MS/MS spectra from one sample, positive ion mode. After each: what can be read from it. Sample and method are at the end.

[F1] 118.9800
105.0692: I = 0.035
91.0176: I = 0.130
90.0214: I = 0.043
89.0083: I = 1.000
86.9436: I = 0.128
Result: Likely inorganic or metal-containing ion. This scan alone may not settle the call. Eluted at 594 s.

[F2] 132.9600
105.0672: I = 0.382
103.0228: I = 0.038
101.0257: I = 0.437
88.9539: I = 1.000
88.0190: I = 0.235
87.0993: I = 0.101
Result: Likely inorganic or metal-containing ion. This scan alone may not settle the call. Eluted at 598 s.

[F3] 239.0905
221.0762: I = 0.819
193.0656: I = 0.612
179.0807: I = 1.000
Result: Best ion formula, uncertain: C12H15O5+. This scan alone may not settle the call. Much of the strong signal is not assigned to this ion. Eluted at 611 s.

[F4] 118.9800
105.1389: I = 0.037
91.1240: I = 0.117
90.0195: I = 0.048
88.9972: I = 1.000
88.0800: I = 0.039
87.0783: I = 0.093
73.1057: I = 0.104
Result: Likely inorganic or metal-containing ion. This scan alone may not settle the call. Eluted at 622 s.

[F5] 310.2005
292.2603: I = 0.049
278.2906: I = 0.253
277.3317: I = 0.144
251.1963: I = 1.000 <C14H28NaO2+ loss of CHNO2>
167.1230: I = 0.123
149.0835: I = 0.390
131.0981: I = 0.074
121.1433: I = 0.459
107.1443: I = 0.038
93.0809: I = 0.160
91.0685: I = 0.040
Result: Likely formula C15H29NO4 ([M+Na]+, ion C15H29NNaO4+). Class: Fatty Acyls. Another ion of the same compound would help confirm this. Eluted at 624 s.

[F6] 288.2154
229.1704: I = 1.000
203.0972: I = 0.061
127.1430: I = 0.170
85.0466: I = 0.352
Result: Best ion formula, uncertain: C15H30NO4+. This scan alone may not settle the call. Much of the strong signal is not assigned to this ion. Eluted at 628 s.

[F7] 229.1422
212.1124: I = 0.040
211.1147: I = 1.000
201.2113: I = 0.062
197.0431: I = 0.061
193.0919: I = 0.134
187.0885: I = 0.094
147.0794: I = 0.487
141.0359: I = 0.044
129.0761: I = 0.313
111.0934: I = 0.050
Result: Best ion formula, uncertain: C12H21O4+. This scan alone may not settle the call. Much of the strong signal is not assigned to this ion. Eluted at 630 s.

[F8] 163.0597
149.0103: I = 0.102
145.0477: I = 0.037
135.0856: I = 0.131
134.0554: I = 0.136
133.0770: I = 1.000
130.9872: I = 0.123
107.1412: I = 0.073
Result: Best ion formula, uncertain: C6H11O5+. This scan alone may not settle the call. Much of the strong signal is not assigned to this ion. Eluted at 636 s.

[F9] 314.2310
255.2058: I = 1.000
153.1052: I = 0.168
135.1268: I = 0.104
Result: Best ion formula, uncertain: C17H32NO4+. This scan alone may not settle the call. Much of the strong signal is not assigned to this ion. Eluted at 641 s.

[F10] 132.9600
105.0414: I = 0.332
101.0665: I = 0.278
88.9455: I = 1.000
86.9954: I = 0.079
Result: Likely inorganic or metal-containing ion. This scan alone may not settle the call. Eluted at 672 s.

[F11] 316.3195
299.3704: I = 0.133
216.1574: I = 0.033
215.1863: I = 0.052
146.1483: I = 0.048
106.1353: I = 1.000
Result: Best ion formula, uncertain: C19H42NO2+. This scan alone may not settle the call. Much of the strong signal is not assigned to this ion. Eluted at 677 s.

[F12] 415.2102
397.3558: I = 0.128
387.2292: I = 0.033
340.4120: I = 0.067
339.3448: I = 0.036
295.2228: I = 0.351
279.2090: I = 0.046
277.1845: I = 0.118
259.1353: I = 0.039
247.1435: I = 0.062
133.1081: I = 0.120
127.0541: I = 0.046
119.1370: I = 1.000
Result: Best ion formula, uncertain: C22H32NaO6+. This scan alone may not settle the call. Much of the strong signal is not assigned to this ion. Eluted at 685 s.

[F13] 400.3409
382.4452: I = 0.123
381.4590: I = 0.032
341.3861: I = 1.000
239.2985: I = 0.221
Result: Best ion formula, uncertain: C23H46NO4+. This scan alone may not settle the call. Much of the strong signal is not assigned to this ion. Eluted at 689 s.

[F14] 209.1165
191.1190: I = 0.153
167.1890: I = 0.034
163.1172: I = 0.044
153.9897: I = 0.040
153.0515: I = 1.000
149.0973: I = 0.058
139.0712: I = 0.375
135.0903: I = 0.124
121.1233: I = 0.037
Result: The ion is C12H17O3+. This scan alone may not settle the call. Much of the strong signal is not assigned to this ion. Eluted at 694 s.

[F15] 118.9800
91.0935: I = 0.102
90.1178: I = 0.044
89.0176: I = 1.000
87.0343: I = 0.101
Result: Likely inorganic or metal-containing ion. This scan alone may not settle the call. Eluted at 708 s.

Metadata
Organism: Homo sapiens
Instrument: LTQ Orbitrap Velos (Thermo Scientific)
Material: maternal plasma
Title: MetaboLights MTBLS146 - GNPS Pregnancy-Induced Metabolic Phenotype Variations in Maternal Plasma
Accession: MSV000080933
